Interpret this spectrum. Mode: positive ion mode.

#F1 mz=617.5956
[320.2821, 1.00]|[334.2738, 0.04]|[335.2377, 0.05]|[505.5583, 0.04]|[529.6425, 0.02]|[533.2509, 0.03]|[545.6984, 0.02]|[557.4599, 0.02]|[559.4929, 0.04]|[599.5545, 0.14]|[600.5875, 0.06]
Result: Tentative formulas, best first: C40H77N2O2+ 0.49. It comes off at 34.8 min.

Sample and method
Organism: Homo sapiens
Instrument: LTQ Orbitrap Velos
Preparation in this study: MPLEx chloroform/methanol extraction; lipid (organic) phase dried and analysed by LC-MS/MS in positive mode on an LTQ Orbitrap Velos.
Sample: method: lipidomics, positive mode; time: 7 hours; material: Calu-3 2B4 cells; treatment: icMERS-CoV infection
Study: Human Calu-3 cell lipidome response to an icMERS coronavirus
